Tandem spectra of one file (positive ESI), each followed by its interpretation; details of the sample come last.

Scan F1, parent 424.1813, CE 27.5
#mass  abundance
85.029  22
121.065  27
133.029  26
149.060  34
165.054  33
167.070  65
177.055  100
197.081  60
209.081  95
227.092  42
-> [M+NH4]+ of C17H26O11; a weak lead is COc1cc(C(O)C(CO)OC2OC(CO)C(O)C(O)C2O)cc(OC)c1O or something close to it.
Assigned peaks: 227.092: C11H15O5+; 209.081: C11H13O4+; 197.081: C10H13O4+; 177.055: C10H9O3+; 167.070: C9H11O3+; 165.054: C9H9O3+; 149.060: C9H9O2+; 133.029: C8H5O2+; 121.065: C8H9O+; 85.029: C4H5O2+

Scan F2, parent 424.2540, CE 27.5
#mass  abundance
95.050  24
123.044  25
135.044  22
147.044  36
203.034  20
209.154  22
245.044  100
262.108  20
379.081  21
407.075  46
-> Low-mass fragments fit 123.044 C7H7O2+, 95.050 C6H7O+. No confident formula. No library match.

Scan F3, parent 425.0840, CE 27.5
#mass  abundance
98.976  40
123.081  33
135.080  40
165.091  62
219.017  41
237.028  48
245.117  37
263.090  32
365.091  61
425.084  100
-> Low-mass fragments fit 135.080 C9H11O+, 123.081 C8H11O+. No confident formula. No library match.

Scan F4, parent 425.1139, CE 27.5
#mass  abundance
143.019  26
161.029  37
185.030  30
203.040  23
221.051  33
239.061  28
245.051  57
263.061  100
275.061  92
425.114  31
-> Neutral losses: C6H10O5 to 263.061, C6H12O6 to 245.051. Tentative formulas, best first: C20H22N2NaO5S+, score 0.10. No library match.

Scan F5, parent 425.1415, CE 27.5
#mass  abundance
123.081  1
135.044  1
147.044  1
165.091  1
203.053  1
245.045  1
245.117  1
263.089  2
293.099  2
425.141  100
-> Tentative composition C18H26NaO10+.
Assigned peaks: 425.141: C18H26NaO10+ precursor; 293.099: C13H18NaO6+; 263.089: C12H16NaO5+; 245.117: C15H17O3+; 203.053: C6H12NaO6+; 165.091: C10H13O2+; 147.044: C9H7O2+; 135.044: C8H7O2+; 123.081: C8H11O+

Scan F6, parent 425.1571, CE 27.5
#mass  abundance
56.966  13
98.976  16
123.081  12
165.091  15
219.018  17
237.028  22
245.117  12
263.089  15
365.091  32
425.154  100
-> Low-mass fragments fit 165.091 C10H13O2+, 123.081 C8H11O+. No confident formula. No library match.

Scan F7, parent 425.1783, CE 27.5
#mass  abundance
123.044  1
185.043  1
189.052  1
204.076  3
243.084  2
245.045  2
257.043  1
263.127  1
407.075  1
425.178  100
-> Tentative composition C19H30NaO9+.
Assigned peaks: 425.178: C19H30NaO9+ precursor; 263.127: C13H20NaO4+; 243.084: C9H16NaO6+; 204.076: C10H13NaO3+•; 189.052: C9H10NaO3+; 185.043: C6H10NaO5+; 123.044: C7H7O2+

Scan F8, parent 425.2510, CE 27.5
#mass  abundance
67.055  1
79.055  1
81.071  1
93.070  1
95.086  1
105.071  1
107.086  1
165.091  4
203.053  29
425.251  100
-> Ion C21H38NaO7+, likely [M+Na]+ of C21H38O7; structure open.
Assigned peaks: 425.251: C21H38NaO7+ precursor; 203.053: C6H12NaO6+; 165.091: C10H13O2+; 105.071: C8H9+; 95.086: C7H11+; 81.071: C6H9+

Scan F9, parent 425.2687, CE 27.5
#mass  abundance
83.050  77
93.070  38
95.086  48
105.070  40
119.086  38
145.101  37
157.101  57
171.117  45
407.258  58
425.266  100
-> Neutral losses: H2O to 407.258. Low-mass fragments fit 171.117 C13H15+, 157.101 C12H13+, 145.101 C11H13+, 119.086 C9H11+, 105.070 C8H9+, 95.086 C7H11+, 93.070 C7H9+. No confident formula. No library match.

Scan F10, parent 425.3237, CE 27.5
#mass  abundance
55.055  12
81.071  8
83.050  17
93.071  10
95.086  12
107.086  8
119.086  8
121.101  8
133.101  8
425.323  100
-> Low-mass fragments fit 133.101 C10H13+, 121.101 C9H13+, 119.086 C9H11+, 107.086 C8H11+, 95.086 C7H11+, 93.071 C7H9+, 83.050 C5H7O+. No confident formula. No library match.

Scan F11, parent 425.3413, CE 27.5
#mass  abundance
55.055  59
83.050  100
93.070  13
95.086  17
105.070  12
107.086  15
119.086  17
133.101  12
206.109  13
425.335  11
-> Tentative composition C29H45O2+. The call may need more than this one scan.
Assigned peaks: 206.109: C16H14+•; 133.101: C10H13+; 119.086: C9H11+; 107.086: C8H11+; 105.070: C8H9+; 95.086: C7H11+; 93.070: C7H9+; 83.050: C5H7O+; 55.055: C4H7+

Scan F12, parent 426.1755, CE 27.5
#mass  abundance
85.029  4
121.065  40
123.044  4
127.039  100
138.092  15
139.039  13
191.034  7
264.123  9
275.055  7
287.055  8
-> Low-mass fragments fit 138.092 C8H12NO+, 127.039 C6H7O3+, 121.065 C8H9O+. No confident formula. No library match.

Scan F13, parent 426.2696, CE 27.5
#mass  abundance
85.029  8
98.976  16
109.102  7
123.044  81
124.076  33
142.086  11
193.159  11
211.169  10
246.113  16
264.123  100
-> Low-mass fragments fit 142.086 C7H12NO2+, 124.076 C7H10NO+, 123.044 C7H7O2+, 109.102 C8H13+. No confident formula. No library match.

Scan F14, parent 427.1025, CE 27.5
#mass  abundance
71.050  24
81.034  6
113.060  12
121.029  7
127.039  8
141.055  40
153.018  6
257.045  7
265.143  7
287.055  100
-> Tentative composition C22H19O9+.
Assigned peaks: 287.055: C15H11O6+; 257.045: C14H9O5+; 153.018: C7H5O4+; 141.055: C7H9O3+; 127.039: C6H7O3+; 121.029: C7H5O2+; 113.060: C6H9O2+; 81.034: C5H5O+; 71.050: C4H7O+

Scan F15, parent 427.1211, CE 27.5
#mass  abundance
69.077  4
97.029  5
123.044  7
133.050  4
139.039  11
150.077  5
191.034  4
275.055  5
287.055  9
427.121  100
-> Probably not a sample metabolite as such: calcium adduct ion, CaC17H27N2O6S+.

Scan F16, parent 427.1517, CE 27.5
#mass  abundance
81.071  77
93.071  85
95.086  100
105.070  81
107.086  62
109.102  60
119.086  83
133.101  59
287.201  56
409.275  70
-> Tentative composition C22H28KO6+.
Assigned peaks: 287.201: C19H27O2+; 133.101: C10H13+; 119.086: C9H11+; 109.102: C8H13+; 107.086: C8H11+; 105.070: C8H9+; 95.086: C7H11+; 93.071: C7H9+; 81.071: C6H9+

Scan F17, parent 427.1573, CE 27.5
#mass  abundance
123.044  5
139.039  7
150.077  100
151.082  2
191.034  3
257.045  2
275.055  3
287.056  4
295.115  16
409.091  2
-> Tentatively CC(O)C(NC(=O)N(C)c1ncnc2c1ncn2C1OC(CO)C(O)C1O)C(=O)O (C16H22N6O8, [M+H]+). Likely class: Purine nucleosides.
Assigned peaks: 295.115: C11H15N6O4+; 150.077: C6H8N5+; 139.039: C7H7O3+; 123.044: C7H7O2+
Chance of each structure for C16H22N6O8 [M+H]+: CC(O)C(NC(=O)N(C)c1ncnc2c1ncn2C1OC(CO)C(O)C1O)C(=O)O: 0.54; none of these: 0.46

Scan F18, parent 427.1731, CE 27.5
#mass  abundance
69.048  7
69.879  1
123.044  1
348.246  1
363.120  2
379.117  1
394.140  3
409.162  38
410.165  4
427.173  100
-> Tentative composition C22H28NaO7+.
Assigned peaks: 427.173: C22H28NaO7+ precursor; 409.162: C22H26NaO6+ loss of H2O

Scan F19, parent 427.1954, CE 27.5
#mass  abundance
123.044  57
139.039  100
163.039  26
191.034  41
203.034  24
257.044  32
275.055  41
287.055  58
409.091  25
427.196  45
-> Low-mass fragments fit 139.039 C7H7O3+, 123.044 C7H7O2+. No confident formula. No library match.

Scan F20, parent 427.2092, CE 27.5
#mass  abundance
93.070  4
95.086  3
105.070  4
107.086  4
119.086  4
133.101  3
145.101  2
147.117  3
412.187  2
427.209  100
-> Tentative composition C23H32NaO6+.
Assigned peaks: 427.209: C23H32NaO6+ precursor; 412.187: C22H29NaO6+•; 147.117: C11H15+; 145.101: C11H13+; 133.101: C10H13+; 119.086: C9H11+; 107.086: C8H11+; 105.070: C8H9+; 95.086: C7H11+; 93.070: C7H9+
Chance of each structure for C23H32O6 [M+Na]+: CC12CCC3C(CCC4(O)CC(O)CCC34O)C1(O)CCC2c1ccc(=O)oc1: 0.14; none of these: 0.86

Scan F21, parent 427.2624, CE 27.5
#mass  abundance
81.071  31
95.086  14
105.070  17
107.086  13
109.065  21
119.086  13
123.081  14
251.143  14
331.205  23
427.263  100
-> Low-mass fragments fit 123.081 C8H11O+, 119.086 C9H11+, 109.065 C7H9O+, 107.086 C8H11+, 105.070 C8H9+, 95.086 C7H11+. No confident formula. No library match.

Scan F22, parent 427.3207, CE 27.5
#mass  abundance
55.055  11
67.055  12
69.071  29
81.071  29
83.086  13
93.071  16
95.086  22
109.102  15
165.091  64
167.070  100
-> [M+H]+ of C28H42O3; a weak lead is CC(C)=CCCC(C)=CCCC(C)=CCCC1(C)CCc2c(C)c(C)c(O)c(O)c2O1 or something close to it.
Assigned peaks: 167.070: C9H11O3+; 165.091: C10H13O2+; 109.102: C8H13+; 95.086: C7H11+; 93.071: C7H9+; 83.086: C6H11+; 81.071: C6H9+; 69.071: C5H9+; 67.055: C5H7+; 55.055: C4H7+

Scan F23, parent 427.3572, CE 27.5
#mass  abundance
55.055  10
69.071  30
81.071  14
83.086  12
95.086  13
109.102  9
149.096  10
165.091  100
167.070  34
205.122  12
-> Ion C29H47O2+, likely [M+H]+ of C29H46O2; structure open.
Assigned peaks: 205.122: C13H17O2+; 165.091: C10H13O2+; 149.096: C10H13O+; 109.102: C8H13+; 95.086: C7H11+; 83.086: C6H11+; 81.071: C6H9+; 69.071: C5H9+; 55.055: C4H7+
Chance of each structure for C29H46O2 [M+H]+: CC(C)=CCCC(C)=CCCC(C)CCCC1(C)CCc2c(C)c(O)c(C)c(C)c2O1: 0.49; none of these: 0.51

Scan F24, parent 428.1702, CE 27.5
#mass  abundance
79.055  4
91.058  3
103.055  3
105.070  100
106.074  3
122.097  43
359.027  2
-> Low-mass fragments fit 122.097 C8H12N+, 105.070 C8H9+. No confident formula. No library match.

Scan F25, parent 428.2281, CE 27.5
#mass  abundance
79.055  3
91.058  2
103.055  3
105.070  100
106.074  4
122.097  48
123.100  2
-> Low-mass fragments fit 122.097 C8H12N+, 105.070 C8H9+. Tentative formulas, best first: C21H34NO8+, score 0.86. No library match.

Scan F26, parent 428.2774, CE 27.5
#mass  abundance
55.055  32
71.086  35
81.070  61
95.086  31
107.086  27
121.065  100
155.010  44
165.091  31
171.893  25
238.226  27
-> Tentative formulas, best first: C19H43NO7P+, score 0.65. If C19H43NO7P+: fragments: 165.091 C10H13O2+, 155.010 C3H8O5P+, 121.065 C8H9O+, 107.086 C8H11+, 95.086 C7H11+, 81.070 C6H9+, 71.086 C5H11+, 55.055 C4H7+. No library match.

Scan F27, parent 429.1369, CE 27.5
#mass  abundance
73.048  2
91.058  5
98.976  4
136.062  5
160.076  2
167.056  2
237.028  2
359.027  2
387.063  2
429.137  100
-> Low-mass fragments fit 136.062 C5H6N5+. No confident formula. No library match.

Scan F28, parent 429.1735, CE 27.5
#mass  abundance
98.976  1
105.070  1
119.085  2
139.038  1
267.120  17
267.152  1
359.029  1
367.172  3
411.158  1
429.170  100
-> Neutral losses: C6H10O5 to 267.120. Low-mass fragments fit 119.085 C9H11+, 105.070 C8H9+. No confident formula. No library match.

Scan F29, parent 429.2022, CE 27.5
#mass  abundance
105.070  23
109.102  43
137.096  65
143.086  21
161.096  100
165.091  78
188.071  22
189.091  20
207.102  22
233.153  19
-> Tentative composition C23H29N2O6+.
Assigned peaks: 233.153: C15H21O2+; 207.102: C12H15O3+; 189.091: C12H13O2+; 188.071: C11H10NO2+; 165.091: C10H13O2+; 161.096: C11H13O+; 143.086: C11H11+; 137.096: C9H13O+; 109.102: C8H13+; 105.070: C8H9+

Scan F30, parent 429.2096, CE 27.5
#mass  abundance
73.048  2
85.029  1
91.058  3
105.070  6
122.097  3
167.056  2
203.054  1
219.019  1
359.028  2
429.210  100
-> Low-mass fragments fit 122.097 C8H12N+, 105.070 C8H9+. No confident formula. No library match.

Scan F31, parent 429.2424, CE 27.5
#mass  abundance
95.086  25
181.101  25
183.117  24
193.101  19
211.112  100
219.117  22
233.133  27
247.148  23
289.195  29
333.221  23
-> Tentative formulas, best first: C29H33O3+, score 0.84. If C29H33O3+: peaks explained: 333.221 C24H29O+, 289.195 C22H25+, 247.148 C19H19+, 233.133 C18H17+, 219.117 C17H15+, 211.112 C15H15O+, 193.101 C15H13+, 183.117 C14H15+, 181.101 C14H13+, 95.086 C7H11+. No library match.

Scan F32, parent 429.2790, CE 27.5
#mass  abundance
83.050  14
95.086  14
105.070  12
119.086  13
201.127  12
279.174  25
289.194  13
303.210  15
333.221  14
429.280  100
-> Tentative composition C30H37O2+.
Assigned peaks: 429.280: C30H37O2+ precursor; 333.221: C24H29O+ loss of C6H8O; 279.174: C20H23O+; 201.127: C14H17O+; 119.086: C9H11+; 105.070: C8H9+; 95.086: C7H11+; 83.050: C5H7O+

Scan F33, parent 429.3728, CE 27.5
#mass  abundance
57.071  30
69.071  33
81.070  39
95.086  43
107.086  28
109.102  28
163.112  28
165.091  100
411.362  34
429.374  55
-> [M+H]+ of C29H48O2; a weak lead is CCC(CCC(C)C1CCC2C3C(=O)C=C4CC(O)CCC4(C)C3CCC12C)C(C)C or something close to it.
Assigned peaks: 429.374: C29H49O2+ precursor; 411.362: C29H47O+ loss of H2O; 165.091: C10H13O2+; 163.112: C11H15O+; 109.102: C8H13+; 107.086: C8H11+; 95.086: C7H11+; 81.070: C6H9+; 69.071: C5H9+; 57.071: C4H9+
Chance of each structure for C29H48O2 [M+H]+: CCC(CCC(C)C1CCC2C3C(=O)C=C4CC(O)CCC4(C)C3CCC12C)C(C)C: 0.36; Stigmastane-3,6-dione, CCC(CCC(C)C1CCC2C3CC(=O)C4CC(=O)CCC4(C)C3CCC12C)C(C)C: 0.05; CCC(CCC(C)C1CCC2C3C(C=O)=C4CC(O)CCC4(C)C3CCC12C)C(C)C: 0.05; CCC(CCC(C)C1CCC2C3C(=O)C(=O)C4CCCCC4(C)C3CCC12C)C(C)C: 0.04; CC(C)C(CCO)CCC(C)C1CCC2C3C(=O)C=C4CCCCC4(C)C3CCC12C: 0.03; none of these: 0.47

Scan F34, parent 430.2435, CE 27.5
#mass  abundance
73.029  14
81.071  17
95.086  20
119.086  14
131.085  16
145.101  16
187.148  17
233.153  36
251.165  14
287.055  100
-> Ion C21H36NO8+, likely [M+NH4]+ of C21H32O8; structure open.
Assigned peaks: 251.165: C15H23O3+; 233.153: C15H21O2+; 187.148: C14H19+; 145.101: C11H13+; 131.085: C10H11+; 119.086: C9H11+; 95.086: C7H11+; 81.071: C6H9+; 73.029: C3H5O2+

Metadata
Study organism: Schisandra chinensis
Mass spectrometer: Q Exactive
Data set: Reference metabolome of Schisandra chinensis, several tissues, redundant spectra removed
